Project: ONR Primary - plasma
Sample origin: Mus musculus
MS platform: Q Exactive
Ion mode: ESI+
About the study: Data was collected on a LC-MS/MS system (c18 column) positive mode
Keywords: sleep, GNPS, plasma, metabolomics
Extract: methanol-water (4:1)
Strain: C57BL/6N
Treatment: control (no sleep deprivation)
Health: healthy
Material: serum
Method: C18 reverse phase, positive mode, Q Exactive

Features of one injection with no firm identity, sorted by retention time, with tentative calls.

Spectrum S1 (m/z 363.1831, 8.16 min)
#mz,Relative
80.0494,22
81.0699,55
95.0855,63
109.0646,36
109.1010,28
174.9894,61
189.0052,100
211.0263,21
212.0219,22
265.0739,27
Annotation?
By mass alone: 109.1010 C8H13+, 109.0646 C7H9O+, 95.0855 C7H11+, 81.0699 C6H9+, 80.0494 C5H6N+.

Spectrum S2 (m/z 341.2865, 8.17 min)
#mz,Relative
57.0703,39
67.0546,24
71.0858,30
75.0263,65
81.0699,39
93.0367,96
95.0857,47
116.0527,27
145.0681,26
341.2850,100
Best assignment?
Tentative formulas, best first: C21H41OS+, score 0.45. By mass alone: 95.0857 C7H11+, 81.0699 C6H9+, 71.0858 C5H11+, 67.0546 C5H7+, 57.0703 C4H9+.

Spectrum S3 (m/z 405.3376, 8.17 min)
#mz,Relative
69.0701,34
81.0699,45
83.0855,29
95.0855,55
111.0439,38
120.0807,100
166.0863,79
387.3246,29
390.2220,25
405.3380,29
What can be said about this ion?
By mass alone: 120.0807 C8H10N+, 111.0439 C6H7O2+, 95.0855 C7H11+, 83.0855 C6H11+, 81.0699 C6H9+, 69.0701 C5H9+. Commonly read as 120.0807 (phenylalanine immonium), though other structures fit.

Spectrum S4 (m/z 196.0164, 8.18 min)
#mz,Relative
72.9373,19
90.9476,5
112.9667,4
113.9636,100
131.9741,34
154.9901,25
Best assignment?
Likely inorganic or metal-containing ion.

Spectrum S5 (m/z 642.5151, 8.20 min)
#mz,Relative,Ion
57.0702,21,C4H9+
59.0495,6,C3H7O+
71.0856,19,C5H11+
73.0652,6,C4H9O+
85.1012,15,C6H13+
87.0441,5,C4H7O2+
89.0597,100,C4H9O2+
97.1013,4,C7H13+
133.0857,41,C6H13O3+
177.1123,11,C8H17O4+
Best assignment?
[M+NH4]+ of C33H68O10; a weak lead is CCCCCCCCCCCCCCCOCCOCCOCCOCCOCCOCCOCCOCCOCCO or something close to it.
Possible structures for C33H68O10 [M+NH4]+ (probability): 58% CCCCCCCCCCCCCCCOCCOCCOCCOCCOCCOCCOCCOCCOCCO; 42% none of these

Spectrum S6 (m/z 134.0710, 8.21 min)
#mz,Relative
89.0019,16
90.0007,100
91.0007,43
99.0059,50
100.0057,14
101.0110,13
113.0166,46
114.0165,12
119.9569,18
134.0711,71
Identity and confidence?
Tentative composition C7H8N3+. This spectrum alone may not be enough to confirm it. Some main peaks are unassigned, so the spectrum may be mixed.

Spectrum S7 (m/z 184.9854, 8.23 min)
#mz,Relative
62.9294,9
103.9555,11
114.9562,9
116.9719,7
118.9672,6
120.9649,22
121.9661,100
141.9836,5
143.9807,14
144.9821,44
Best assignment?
Likely inorganic or metal-containing ion.

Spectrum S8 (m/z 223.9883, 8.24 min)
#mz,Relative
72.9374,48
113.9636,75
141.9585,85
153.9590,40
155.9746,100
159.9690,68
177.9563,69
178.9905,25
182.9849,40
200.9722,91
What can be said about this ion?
Likely inorganic or metal-containing ion.

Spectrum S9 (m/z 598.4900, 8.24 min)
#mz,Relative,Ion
57.0703,34,C4H9+
59.0495,21,C3H7O+
71.0859,39,C5H11+
81.0703,14,C6H9+
85.1012,20,C6H13+
89.0597,100,
95.0855,11,C7H11+
133.0858,58,
177.1121,19,
313.2729,17,C19H37O3+
Which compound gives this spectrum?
[M+NH4]+ of C31H64O9; a weak lead is CCCCCCCCCCCCCCCOCCOCCOCCOCCOCCOCCOCCOCCO or something close to it.
Possible structures for C31H64O9 [M+NH4]+ (probability): 62% CCCCCCCCCCCCCCCOCCOCCOCCOCCOCCOCCOCCOCCO; 38% none of these

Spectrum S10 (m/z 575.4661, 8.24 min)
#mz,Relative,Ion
67.0546,52,C5H7+
81.0699,83,C6H9+
93.0698,28,C7H9+
95.0855,59,C7H11+
105.0699,34,C8H9+
119.0855,29,C9H11+
121.1014,48,C9H13+
123.1168,33,C9H15+
147.1165,100,C11H15+
165.1274,44,C11H17O+
Annotation?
Tentative composition C36H63O5+.

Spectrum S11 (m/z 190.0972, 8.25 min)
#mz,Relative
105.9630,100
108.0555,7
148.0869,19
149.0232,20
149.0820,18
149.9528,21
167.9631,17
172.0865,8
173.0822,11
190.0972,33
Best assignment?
Tentative composition C10H12N3O+. May be an in-source fragment. Some main peaks are unassigned, so the spectrum may be mixed.

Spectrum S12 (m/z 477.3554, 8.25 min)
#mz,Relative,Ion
81.0700,9,C6H9+
95.0856,9,C7H11+
197.1147,100,C9H18NaO3+
303.2294,17,C18H32NaO2+
433.3658,11,C26H50NaO3+ (CO2 lost)
477.3539,61,C27H50NaO5+ (precursor)
What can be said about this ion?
Tentative composition C27H50NaO5+.

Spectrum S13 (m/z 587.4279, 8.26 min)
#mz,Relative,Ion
81.0700,16,C6H9+
95.0855,6,C7H11+
109.1013,7,C8H13+
111.0440,7,C6H7O2+
125.0960,6,C8H13O+
309.2031,26,C16H30NaO4+
337.2345,100,C18H34NaO4+
338.2355,6,
339.2498,12,C18H36NaO4+
587.4305,42,C34H60NaO6+ (precursor)
What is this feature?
Tentative composition C34H60NaO6+.

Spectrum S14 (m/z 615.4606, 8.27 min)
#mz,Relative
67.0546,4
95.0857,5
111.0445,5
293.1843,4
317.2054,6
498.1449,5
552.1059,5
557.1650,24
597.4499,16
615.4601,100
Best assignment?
Tentative composition C38H63O6+. A better scan would help confirm this.

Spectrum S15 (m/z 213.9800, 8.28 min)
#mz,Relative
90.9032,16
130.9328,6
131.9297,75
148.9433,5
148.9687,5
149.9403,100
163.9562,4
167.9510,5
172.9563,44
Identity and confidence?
Likely inorganic or metal-containing ion.

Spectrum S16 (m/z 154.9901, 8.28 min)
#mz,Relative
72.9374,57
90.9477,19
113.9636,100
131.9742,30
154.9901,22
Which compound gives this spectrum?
Likely inorganic or metal-containing ion.

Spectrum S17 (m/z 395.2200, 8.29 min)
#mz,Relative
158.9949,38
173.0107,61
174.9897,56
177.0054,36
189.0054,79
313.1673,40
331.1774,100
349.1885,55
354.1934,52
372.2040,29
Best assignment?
Unassigned.

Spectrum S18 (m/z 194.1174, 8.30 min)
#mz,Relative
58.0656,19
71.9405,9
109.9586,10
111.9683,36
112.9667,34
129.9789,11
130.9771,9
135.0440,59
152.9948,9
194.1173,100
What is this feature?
[M]+ of C11H16NO2; best candidate, uncertain: (4-carboxyphenyl)methyl-trimethylazanium, C[N+](C)(C)Cc1ccc(C(=O)O)cc1.

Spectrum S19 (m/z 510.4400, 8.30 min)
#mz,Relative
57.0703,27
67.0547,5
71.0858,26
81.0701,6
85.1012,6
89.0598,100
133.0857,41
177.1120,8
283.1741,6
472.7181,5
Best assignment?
By mass alone: 133.0857 C6H13O3+, 89.0598 C4H9O2+, 85.1012 C6H13+, 81.0701 C6H9+, 71.0858 C5H11+, 57.0703 C4H9+. Commonly read as 133.0857 (polyethylene glycol unit), 89.0598 (polyethylene glycol unit), though other structures fit.

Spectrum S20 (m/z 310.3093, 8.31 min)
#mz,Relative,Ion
57.0703,51,C4H9+
69.0702,39,C5H9+
71.0859,32,C5H11+
81.0701,31,C6H9+
83.0856,35,C6H11+
95.0854,40,C7H11+
109.1011,33,C8H13+
141.9586,19,
270.2793,27,C17H36NO+ (C3H4 lost)
310.3095,100,C20H40NO+ (precursor)
Annotation?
Ion C20H40NO+, likely [M+H]+ of C20H39NO; structure open.

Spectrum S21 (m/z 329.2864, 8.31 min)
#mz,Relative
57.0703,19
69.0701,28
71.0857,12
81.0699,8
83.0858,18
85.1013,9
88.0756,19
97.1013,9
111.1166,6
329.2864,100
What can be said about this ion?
By mass alone: 111.1166 C8H15+, 97.1013 C7H13+, 88.0756 C4H10NO+, 85.1013 C6H13+, 83.0858 C6H11+, 81.0699 C6H9+, 71.0857 C5H11+, 69.0701 C5H9+, 57.0703 C4H9+.

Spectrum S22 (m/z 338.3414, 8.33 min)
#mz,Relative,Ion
57.0703,68,C4H9+
69.0702,82,C5H9+
71.0858,45,C5H11+
81.0701,60,C6H9+
83.0856,89,C6H11+
95.0855,70,C7H11+
97.1011,89,C7H13+
109.1012,45,C8H13+
111.1168,47,C8H15+
338.3414,100,C22H44NO+ (precursor)
Annotation?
Ion C22H44NO+, likely [M+H]+ of C22H43NO; structure open.

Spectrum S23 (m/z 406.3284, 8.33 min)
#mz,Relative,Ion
57.0703,8,C4H9+
71.0858,8,C5H11+
85.1013,6,C6H13+
89.0598,31,
95.0855,7,C7H11+
133.0857,12,
360.3234,100,C22H43NNaO+ (CH2O2 lost)
361.3277,12,
406.3292,97,C23H45NNaO3+ (precursor)
Best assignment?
Tentative composition C23H45NNaO3+. This ion alone may not settle the call.

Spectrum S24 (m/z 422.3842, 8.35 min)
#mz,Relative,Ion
57.0703,29,C4H9+
71.0858,26,C5H11+
81.0701,9,C6H9+
85.1010,17,C6H13+
89.0598,100,
95.0854,15,C7H11+
97.1013,8,C7H13+
133.0857,47,
195.1224,42,C8H19O5+
405.3587,11,C23H49O5+ (NH3 lost)
What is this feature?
[M+NH4]+ of C23H48O5; a weak lead is 2-[2-[2-(2-pentadecoxyethoxy)ethoxy]ethoxy]ethanol, CCCCCCCCCCCCCCCOCCOCCOCCOCCO or something close to it. Likely class: Organooxygen compounds.
Possible structures for C23H48O5 [M+NH4]+ (probability): 69% 2-[2-[2-(2-pentadecoxyethoxy)ethoxy]ethoxy]ethanol, CCCCCCCCCCCCCCCOCCOCCOCCOCCO; 31% none of these

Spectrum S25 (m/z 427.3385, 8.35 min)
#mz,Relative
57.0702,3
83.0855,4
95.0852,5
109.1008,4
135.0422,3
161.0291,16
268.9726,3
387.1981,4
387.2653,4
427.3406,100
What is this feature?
Ion formula C23H48NaO5+; adduct and structure open. This ion alone may not settle the call.

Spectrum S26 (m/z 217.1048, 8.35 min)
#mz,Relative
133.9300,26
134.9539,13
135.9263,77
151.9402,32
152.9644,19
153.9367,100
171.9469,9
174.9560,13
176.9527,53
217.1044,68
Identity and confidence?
Likely inorganic or metal-containing ion.

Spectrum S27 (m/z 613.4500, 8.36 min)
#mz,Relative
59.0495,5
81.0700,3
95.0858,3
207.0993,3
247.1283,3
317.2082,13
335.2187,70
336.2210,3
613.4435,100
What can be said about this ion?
By mass alone: 95.0858 C7H11+, 59.0495 C3H7O+.

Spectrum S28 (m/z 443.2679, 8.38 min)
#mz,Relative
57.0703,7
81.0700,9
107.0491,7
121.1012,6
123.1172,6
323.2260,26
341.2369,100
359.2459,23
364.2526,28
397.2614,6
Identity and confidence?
Tentative formulas, best first: C21H39N4O4S+, score 0.51. If right, neutral C21H38N4O4S, [M+H]+. Assuming C21H39N4O4S+: fragment formulas: 397.2614 C20H37N4O2S+, 359.2459 C17H35N4O2S+, 341.2369 C17H33N4OS+, 123.1172 C9H15+, 121.1012 C9H13+, 107.0491 C7H7O+, 81.0700 C6H9+, 57.0703 C4H9+.

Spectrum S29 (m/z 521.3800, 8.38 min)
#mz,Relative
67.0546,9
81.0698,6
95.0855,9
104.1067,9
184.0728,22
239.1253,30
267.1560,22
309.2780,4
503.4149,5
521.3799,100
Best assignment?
By mass alone: 104.1067 C5H14NO+, 95.0855 C7H11+, 81.0698 C6H9+, 67.0546 C5H7+. Commonly read as 104.1067 (choline), though other structures fit.

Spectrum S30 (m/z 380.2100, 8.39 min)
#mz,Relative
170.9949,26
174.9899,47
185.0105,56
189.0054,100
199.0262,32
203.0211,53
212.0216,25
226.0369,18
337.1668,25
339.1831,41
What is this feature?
Likely metal adduct ion.

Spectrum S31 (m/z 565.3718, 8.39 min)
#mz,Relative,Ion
67.0546,3,C5H7+
81.0701,5,C6H9+
95.0855,9,C7H11+
97.1011,4,C7H13+
129.0543,3,C6H9O3+
183.0638,4,
339.2498,31,C18H36NaO4+
340.2539,36,
495.8325,4,
565.3677,100,C30H54NaO8+ (precursor)
Identity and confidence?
Ion C30H54NaO8+, likely [M+Na]+ of C30H54O8; structure open. This ion alone may not settle the call.

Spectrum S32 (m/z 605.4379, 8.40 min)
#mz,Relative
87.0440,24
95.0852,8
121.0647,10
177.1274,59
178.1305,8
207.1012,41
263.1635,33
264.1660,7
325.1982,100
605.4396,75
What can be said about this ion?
Tentative formulas, best first: C31H61N2O9+, score 0.09. By mass alone: 121.0647 C8H9O+, 95.0852 C7H11+, 87.0440 C4H7O2+.

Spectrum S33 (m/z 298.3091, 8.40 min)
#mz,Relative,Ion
57.0704,19,C4H9+
69.0703,13,C5H9+
71.0858,10,C5H11+
81.0701,10,C6H9+
83.0857,4,C6H11+
95.0858,15,C7H11+
97.1012,8,C7H13+
256.2629,40,C16H34NO+ (C3H6 lost)
257.2675,13,
298.3096,100,C19H40NO+ (precursor)
What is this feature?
Ion C19H40NO+, likely [M+H]+ of C19H39NO; structure open.

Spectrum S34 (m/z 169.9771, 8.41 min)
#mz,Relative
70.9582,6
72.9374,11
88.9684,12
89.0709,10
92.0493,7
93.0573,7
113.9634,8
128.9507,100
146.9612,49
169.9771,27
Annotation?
Likely inorganic or metal-containing ion.
